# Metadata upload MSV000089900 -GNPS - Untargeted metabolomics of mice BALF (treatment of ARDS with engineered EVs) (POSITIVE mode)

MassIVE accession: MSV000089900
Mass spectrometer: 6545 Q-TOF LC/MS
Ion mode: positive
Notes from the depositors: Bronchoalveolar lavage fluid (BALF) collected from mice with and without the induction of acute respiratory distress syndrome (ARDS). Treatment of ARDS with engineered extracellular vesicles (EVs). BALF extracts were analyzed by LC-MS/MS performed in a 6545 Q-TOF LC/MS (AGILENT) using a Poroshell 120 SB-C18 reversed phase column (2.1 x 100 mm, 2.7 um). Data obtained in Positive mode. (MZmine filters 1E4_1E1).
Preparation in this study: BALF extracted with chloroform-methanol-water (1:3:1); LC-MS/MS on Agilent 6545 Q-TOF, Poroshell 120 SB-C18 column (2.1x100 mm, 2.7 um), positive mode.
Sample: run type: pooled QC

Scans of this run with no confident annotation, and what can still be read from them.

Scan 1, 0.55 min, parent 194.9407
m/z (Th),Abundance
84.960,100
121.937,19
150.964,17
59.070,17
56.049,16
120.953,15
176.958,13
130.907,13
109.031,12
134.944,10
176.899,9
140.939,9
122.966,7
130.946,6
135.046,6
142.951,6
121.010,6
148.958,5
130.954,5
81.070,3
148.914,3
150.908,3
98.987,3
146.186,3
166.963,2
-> Likely inorganic or metal-containing ion. A better scan would help confirm this.

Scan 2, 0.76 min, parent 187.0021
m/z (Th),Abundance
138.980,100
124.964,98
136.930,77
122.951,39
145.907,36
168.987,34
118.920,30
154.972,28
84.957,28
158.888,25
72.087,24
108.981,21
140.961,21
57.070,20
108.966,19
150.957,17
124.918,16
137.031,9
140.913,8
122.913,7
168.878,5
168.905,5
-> Likely inorganic or metal-containing ion.

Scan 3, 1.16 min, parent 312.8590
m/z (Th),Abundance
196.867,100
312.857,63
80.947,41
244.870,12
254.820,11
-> Likely inorganic or metal-containing ion.

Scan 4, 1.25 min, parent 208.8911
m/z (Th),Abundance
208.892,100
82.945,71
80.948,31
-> Likely inorganic or metal-containing ion.

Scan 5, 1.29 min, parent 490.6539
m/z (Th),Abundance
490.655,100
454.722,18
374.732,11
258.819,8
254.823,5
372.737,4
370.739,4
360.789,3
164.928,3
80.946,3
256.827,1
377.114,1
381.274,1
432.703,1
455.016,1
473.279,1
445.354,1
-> Likely inorganic or metal-containing ion.

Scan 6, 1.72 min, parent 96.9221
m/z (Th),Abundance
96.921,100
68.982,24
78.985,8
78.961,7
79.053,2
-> Likely inorganic or metal-containing ion.

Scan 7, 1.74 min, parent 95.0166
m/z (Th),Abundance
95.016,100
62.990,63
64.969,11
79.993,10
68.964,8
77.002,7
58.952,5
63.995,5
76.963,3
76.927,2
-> Ion formula probably C2H7O2S+. The call may need more than this one scan.
Assigned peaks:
  62.990 CH3OS+ (CH4O lost)
  64.969 HO2S+ (C2H6 lost)
  95.016 precursor
Structure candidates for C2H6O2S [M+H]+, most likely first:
  Methylsulfonylmethane, CS(C)(=O)=O (0.46)
  methyl methanesulfinate, COS(C)=O (0.05)
  something else (0.49)

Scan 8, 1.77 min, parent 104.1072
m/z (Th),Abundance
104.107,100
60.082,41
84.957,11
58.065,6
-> Likely Choline, C[N+](C)(C)CCO (C5H14NO, [M]+). Likely class: Organonitrogen compounds.
Assigned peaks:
  58.065 C3H8N+ dimethyliminium
  60.082 C3H10N+ protonated trimethylamine
  104.107 precursor
Structure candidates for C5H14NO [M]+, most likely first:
  Choline, C[N+](C)(C)CCO (0.83)
  something else (0.17)
